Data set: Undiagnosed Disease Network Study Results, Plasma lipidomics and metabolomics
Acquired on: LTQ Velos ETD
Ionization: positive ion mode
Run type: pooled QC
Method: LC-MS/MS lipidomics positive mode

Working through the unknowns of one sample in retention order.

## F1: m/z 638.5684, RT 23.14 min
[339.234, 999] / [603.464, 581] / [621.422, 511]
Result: Ion formula probably C39H76NO5+. This scan alone may not settle the call. Some main peaks are unassigned, so the spectrum may be mixed.

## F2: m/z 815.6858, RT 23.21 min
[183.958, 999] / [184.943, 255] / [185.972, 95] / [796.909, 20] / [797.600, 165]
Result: Ion formula probably C47H94N2O6P+. The selected precursor is its M+2 isotope peak.

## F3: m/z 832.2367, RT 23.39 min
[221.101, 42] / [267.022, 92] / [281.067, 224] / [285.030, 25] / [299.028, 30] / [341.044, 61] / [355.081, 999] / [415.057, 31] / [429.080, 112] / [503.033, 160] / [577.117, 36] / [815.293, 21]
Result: Reads as siloxane background ion. This scan alone may not settle the call. Estimated probability 0.93.

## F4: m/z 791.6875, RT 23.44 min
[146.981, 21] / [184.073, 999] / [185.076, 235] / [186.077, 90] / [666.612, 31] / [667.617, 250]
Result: Likely the lipid SM 40:0;O2 (C45H93N2O6P, [M+H]+). The selected precursor is its M+2 isotope peak. Estimated probability 0.77.

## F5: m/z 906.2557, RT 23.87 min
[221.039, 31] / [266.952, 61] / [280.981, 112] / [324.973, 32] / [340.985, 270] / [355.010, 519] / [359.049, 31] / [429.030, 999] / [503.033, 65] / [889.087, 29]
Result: Reads as siloxane background ion. This scan alone may not settle the call. Estimated probability 0.93.

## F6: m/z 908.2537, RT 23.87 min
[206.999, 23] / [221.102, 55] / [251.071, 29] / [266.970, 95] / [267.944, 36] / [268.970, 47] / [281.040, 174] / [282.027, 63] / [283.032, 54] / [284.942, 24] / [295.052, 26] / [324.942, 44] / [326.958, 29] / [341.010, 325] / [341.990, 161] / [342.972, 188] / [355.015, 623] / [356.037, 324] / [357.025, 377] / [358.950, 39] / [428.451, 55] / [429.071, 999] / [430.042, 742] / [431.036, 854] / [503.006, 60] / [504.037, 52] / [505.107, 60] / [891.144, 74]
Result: Reads as siloxane background ion. This scan alone may not settle the call. Estimated probability 0.93.

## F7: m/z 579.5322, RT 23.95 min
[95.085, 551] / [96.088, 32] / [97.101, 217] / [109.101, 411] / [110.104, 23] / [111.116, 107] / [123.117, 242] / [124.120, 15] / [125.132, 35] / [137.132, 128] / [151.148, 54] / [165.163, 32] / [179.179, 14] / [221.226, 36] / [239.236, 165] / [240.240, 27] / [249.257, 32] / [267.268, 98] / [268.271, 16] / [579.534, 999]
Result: Ion formula probably C37H71O4+.
Peak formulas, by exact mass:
95.085: C7H11+
97.101: C7H13+
109.101: C8H13+
111.116: C8H15+
123.117: C9H15+
125.132: C9H17+
137.132: C10H17+
151.148: C11H19+
165.163: C12H21+
221.226: C16H29+
239.236: C16H31O+
249.257: C18H33+
267.268: C18H35O+
579.534: precursor

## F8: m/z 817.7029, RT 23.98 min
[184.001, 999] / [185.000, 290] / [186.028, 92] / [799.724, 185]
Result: Tentatively the lipid SM 42:1;O2 (C47H95N2O6P, [M+H]+). The selected precursor is its M+2 isotope peak. Estimated probability 0.58.
